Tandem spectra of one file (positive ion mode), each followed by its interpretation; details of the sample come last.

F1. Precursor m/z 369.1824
[83.050, 0.115] "C5H7O+"|[175.015, 0.078]|[227.048, 0.049]|[257.056, 0.101] "C13H9N2O4+ (C8H16 lost)"|[313.120, 1.000] "C17H17N2O4+ (C4H8 lost)"|[369.181, 0.676] "precursor".
What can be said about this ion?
Tentative composition C21H25N2O4+. Confidence 0.73. RT 48 s.

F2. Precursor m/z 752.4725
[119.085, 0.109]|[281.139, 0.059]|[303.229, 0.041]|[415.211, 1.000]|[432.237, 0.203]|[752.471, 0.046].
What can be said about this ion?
By mass alone: 119.085 C9H11+. Candidate ion formulas, none certain: C44H66NO9+ (93% of fragment height). RT 49 s.

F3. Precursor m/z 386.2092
[83.050, 0.089] "C5H7O+"|[175.014, 0.051]|[257.056, 0.106] "C11H14O5P+ (C8H19N lost)"|[313.119, 1.000] "C15H22O5P+ (C4H11N lost)"|[369.182, 0.965] "C19H30O5P+ (NH3 lost)"|[386.208, 0.136] "precursor".
Which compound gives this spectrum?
Tentative composition C19H33NO5P+. Confidence 0.57. RT 50 s.

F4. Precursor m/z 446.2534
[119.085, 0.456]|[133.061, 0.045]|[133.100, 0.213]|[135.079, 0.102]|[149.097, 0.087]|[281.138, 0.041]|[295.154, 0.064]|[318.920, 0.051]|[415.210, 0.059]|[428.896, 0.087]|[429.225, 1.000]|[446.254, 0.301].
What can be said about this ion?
By mass alone: 149.097 C10H13O+, 133.100 C10H13+, 119.085 C9H11+. RT 53 s.

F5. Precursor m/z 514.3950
[83.086, 0.044] "C6H11+"|[89.059, 0.055]|[100.112, 0.374]|[119.084, 0.175]|[133.087, 0.060] "C6H13O3+"|[135.080, 0.043] "C9H11O+"|[177.112, 0.057] "C8H17O4+"|[371.229, 0.192] "C16H35O9+ (C9H21N lost)"|[380.105, 0.047]|[397.202, 0.036]|[415.213, 0.324]|[454.162, 0.201]|[497.370, 0.294] "C25H53O9+ (NH3 lost)"|[514.393, 1.000] "precursor".
Which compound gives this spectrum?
Tentative composition C25H56NO9+. A better scan would help confirm this. Confidence 0.77. RT 53 s.

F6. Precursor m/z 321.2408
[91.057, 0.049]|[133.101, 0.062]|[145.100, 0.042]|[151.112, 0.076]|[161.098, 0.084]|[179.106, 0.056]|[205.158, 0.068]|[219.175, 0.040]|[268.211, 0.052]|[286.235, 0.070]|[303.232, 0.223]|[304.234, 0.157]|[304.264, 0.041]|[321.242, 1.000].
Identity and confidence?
Composition C20H33O3+; not identified further. RT 55 s.

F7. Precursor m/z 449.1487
[260.991, 0.105]|[337.024, 0.411] "C11H15O8P2+ (C8H16 lost)"|[393.086, 0.814] "C15H23O8P2+ (C4H8 lost)"|[449.149, 1.000] "precursor".
Best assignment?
Tentatively CC(C)(C)c1ccc(OP2(=O)OCC3(COP(=O)(O)OC3)CO2)c(C(C)(C)C)c1 (C19H30O8P2, [M+H]+). Confidence 0.51. RT 55 s.
Possible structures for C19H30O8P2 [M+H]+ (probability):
- CC(C)(C)c1ccc(OP2(=O)OCC3(COP(=O)(O)OC3)CO2)c(C(C)(C)C)c1, p=51%
- not listed, p=49%

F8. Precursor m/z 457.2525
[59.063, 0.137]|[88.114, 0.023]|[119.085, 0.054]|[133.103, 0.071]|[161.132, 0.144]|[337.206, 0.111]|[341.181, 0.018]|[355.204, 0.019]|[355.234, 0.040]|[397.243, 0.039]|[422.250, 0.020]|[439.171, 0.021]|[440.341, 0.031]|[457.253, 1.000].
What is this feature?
By mass alone: 161.132 C12H17+, 119.085 C9H11+. RT 56 s.

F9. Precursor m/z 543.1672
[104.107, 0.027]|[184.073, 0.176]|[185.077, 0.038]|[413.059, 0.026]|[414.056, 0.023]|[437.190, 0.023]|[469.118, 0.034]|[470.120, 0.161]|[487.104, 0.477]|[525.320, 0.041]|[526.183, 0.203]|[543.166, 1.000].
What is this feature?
Neutral losses: C4H8 to 487.104. By mass alone: 104.107 C5H14NO+. RT 56 s.

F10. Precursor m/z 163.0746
[51.027, 0.078]|[77.040, 0.472]|[91.055, 0.075] "C7H7+ (C3H4O2 lost)"|[95.054, 0.046]|[102.971, 0.045]|[105.034, 1.000] "C7H5O+ (C3H6O lost)"|[163.076, 0.663] "precursor".
Which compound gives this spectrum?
Tentative composition C10H11O2+. The call may need more than this one scan. Confidence 0.79. RT 57 s.
Possible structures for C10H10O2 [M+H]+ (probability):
- Allyl benzoate, C=CCOC(=O)c1ccccc1, p=23%
- Benzoylacetone, CC(=O)CC(=O)c1ccccc1, p=5%
- cyclopropyl benzoate, O=C(OC1CC1)c1ccccc1, p=3%
- not listed, p=69%

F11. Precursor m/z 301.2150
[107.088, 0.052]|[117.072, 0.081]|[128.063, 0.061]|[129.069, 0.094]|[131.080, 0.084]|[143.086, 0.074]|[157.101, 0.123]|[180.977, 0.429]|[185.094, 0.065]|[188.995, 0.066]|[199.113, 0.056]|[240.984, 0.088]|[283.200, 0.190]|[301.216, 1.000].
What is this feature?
Tentative composition C20H29O2+. RT 57 s.

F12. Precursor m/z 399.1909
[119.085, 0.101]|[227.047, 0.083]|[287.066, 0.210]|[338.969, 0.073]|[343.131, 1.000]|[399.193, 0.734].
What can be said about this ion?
Neutral losses: C4H8 to 343.131. By mass alone: 119.085 C9H11+. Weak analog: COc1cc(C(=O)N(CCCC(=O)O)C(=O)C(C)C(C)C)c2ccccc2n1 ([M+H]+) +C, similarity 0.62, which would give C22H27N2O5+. RT 58 s.

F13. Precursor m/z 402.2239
[133.065, 1.000] "C9H9O+"|[235.129, 0.045]|[251.128, 0.736] "C14H19O4+ (C9H13NO lost)"|[385.200, 0.232] "C23H29O5+ (NH3 lost)"|[402.230, 0.047] "precursor".
What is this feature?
Tentative composition C23H32NO5+. Confidence 0.67. RT 58 s.

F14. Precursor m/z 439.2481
[88.116, 0.089]|[119.086, 1.000] "C9H11+"|[133.066, 0.144]|[214.954, 0.200]|[239.150, 0.142]|[240.153, 0.228]|[256.960, 0.081]|[261.112, 0.809] "C15H17O4+ (C12H18O lost)"|[305.180, 0.132]|[318.968, 0.248]|[368.319, 0.073]|[386.313, 0.074]|[422.316, 0.078]|[422.364, 0.104].
Best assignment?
Tentative composition C27H35O5+. A better scan would help confirm this. Confidence 0.66. RT 59 s.

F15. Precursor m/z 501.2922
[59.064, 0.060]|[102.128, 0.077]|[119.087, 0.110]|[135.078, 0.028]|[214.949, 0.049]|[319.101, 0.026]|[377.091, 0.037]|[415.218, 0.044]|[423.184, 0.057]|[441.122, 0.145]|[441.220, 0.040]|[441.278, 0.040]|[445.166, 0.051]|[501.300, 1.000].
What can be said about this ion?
Tentative composition C28H41N2O6+. Another ion of the same compound would help confirm this. RT 59 s.

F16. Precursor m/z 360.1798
[105.034, 0.214] "C7H5O+"|[163.076, 1.000] "C10H11O2+ (C10H15NO3 lost)"|[343.156, 0.159] "C20H23O5+ (NH3 lost)".
Which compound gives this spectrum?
[M+NH4]+ of C20H22O5; a weak lead is Di(propylene glycol) dibenzoate, CC(COCC(C)OC(=O)c1ccccc1)OC(=O)c1ccccc1 or something close to it. Confidence 0.58. RT 60 s.
Possible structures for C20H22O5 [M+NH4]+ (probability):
- Di(propylene glycol) dibenzoate, CC(COCC(C)OC(=O)c1ccccc1)OC(=O)c1ccccc1, p=40%
- 3-(3-benzoyloxypropoxy)propyl benzoate, O=C(OCCCOCCCOC(=O)c1ccccc1)c1ccccc1, p=8%
- 2-(2-benzoyloxypropoxy)propyl benzoate, CC(COC(=O)c1ccccc1)OCC(C)OC(=O)c1ccccc1, p=4%
- 2-(1-benzoyloxypropan-2-yloxy)propyl benzoate, CC(COC(=O)c1ccccc1)OC(C)COC(=O)c1ccccc1, p=3%
- not listed, p=45%

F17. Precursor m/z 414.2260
[95.050, 0.055] "C6H7O+"|[102.127, 0.042]|[107.085, 0.048] "C8H11+"|[119.085, 0.668] "C9H11+"|[133.064, 0.063] "C9H9O+"|[135.080, 0.167] "C9H11O+"|[263.127, 0.666] "C15H19O4+ (C9H13NO lost)"|[397.199, 1.000] "C24H29O5+ (NH3 lost)"|[414.227, 0.280] "precursor".
Annotation?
C24H32NO5+; most likely C24H28O5 as [M+NH4]+. No structure assigned. Confidence 0.87. RT 60 s.

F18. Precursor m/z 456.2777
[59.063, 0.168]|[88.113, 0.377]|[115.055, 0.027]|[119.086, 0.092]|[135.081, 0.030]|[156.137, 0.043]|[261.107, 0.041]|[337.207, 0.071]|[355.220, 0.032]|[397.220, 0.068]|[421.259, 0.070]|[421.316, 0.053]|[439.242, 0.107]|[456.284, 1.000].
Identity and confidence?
By mass alone: 135.081 C9H11O+, 119.086 C9H11+, 115.055 C9H7+, 88.113 C5H14N+. RT 61 s.

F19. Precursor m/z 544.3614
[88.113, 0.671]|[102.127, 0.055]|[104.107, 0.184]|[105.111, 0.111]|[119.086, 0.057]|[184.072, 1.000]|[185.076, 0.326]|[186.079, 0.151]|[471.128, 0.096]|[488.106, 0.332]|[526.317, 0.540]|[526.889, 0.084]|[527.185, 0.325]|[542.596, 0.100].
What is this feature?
By mass alone: 119.086 C9H11+, 104.107 C5H14NO+. Possible markers: 104.107 (choline). RT 62 s.

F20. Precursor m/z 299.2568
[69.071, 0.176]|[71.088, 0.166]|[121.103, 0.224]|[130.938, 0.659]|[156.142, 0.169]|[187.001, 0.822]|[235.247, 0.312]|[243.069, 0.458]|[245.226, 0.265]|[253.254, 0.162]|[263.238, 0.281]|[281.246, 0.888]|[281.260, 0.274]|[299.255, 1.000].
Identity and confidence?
Neutral losses: H2O to 281.246, 2 H2O to 263.238, 3 H2O to 245.226. By mass alone: 69.071 C5H9+. RT 63 s.

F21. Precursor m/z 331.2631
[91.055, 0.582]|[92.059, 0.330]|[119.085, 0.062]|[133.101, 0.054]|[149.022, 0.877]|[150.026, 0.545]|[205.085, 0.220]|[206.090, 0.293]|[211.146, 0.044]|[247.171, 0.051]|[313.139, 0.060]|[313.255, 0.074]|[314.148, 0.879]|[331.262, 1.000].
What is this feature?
By mass alone: 133.101 C10H13+, 119.085 C9H11+, 91.055 C7H7+. Possible markers: 91.055 (benzyl or tropylium). RT 63 s.

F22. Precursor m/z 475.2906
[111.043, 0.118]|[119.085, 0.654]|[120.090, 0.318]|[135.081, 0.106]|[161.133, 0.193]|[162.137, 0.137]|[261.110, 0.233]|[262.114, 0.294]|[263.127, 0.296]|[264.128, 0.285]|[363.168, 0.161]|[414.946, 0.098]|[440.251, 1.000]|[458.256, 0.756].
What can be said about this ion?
Tentative composition C25H39N4O5+. The call may need more than this one scan. RT 63 s.

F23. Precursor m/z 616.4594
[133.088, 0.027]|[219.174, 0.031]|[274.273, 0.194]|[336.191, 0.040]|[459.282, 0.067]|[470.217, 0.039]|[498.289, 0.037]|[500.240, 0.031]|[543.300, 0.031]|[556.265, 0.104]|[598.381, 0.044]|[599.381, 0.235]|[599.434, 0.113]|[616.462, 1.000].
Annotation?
Composition C30H66NO11+; not identified further. A better scan would help confirm this. RT 65 s.

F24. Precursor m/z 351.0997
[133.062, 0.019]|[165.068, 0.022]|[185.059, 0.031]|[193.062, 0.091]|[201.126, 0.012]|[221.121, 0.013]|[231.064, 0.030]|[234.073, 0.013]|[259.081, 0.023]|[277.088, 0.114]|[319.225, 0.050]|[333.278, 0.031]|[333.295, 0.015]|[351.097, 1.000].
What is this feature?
Tentative composition C19H20KO4+. Another ion of the same compound would help confirm this. RT 66 s.

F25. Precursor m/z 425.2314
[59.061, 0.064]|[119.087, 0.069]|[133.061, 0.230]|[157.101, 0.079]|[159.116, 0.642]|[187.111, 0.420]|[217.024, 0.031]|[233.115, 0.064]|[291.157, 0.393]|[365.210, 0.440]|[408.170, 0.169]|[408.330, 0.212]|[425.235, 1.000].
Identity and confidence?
Tentative composition C26H33O5+. A better scan would help confirm this. RT 68 s.

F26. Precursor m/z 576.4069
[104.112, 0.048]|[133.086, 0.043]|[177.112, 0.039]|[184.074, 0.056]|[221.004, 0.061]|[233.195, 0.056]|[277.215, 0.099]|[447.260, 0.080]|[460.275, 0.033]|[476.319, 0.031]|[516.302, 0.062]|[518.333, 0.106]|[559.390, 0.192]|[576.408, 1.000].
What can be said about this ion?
Composition C30H58NO9+; not identified further. A better scan would help confirm this. RT 69 s.

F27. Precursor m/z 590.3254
[104.107, 0.022] "C5H14NO+"|[146.982, 0.024] "C2H5NaO4P+"|[313.273, 0.102] "C19H37O3+"|[385.270, 0.021]|[407.256, 0.040]|[531.246, 0.469] "C27H41NaO7P+ (C3H9N lost)"|[537.284, 0.024]|[555.293, 0.090]|[573.300, 0.048]|[590.321, 1.000] "precursor".
Which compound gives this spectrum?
Tentatively the lipid LPC 22:6 (C30H50NO7P, [M+Na]+). Confidence 0.61. RT 69 s.

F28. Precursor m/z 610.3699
[184.074, 0.284] "C5H15NO4P+"|[281.044, 0.012]|[355.065, 0.023]|[481.172, 0.057]|[550.239, 0.014]|[550.361, 0.020]|[593.255, 0.080]|[610.369, 1.000] "precursor".
Annotation?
Tentatively the lipid PC 21:1;O2 (C29H56NO10P, [M+H]+). Confidence 0.59. RT 70 s.

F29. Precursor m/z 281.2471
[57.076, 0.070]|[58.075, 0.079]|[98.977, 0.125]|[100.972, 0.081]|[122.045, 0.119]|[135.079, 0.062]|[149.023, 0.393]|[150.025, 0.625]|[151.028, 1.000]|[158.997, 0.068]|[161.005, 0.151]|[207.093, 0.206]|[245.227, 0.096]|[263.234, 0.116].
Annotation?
Tentative composition C18H33O2+. A better scan would help confirm this. Much of the strong signal is not assigned to this ion. RT 70 s.

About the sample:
Sample origin: Rattus norvegicus
Study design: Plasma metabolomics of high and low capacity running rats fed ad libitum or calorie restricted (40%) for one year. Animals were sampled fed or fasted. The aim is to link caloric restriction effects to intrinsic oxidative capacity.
Material: plasma
Method: reversed phase LC-QTOF
Time: 52 weeks of diet
Treatment: ad libitum feeding
Feeding state: Fed
Genotype: low capacity runner
Project: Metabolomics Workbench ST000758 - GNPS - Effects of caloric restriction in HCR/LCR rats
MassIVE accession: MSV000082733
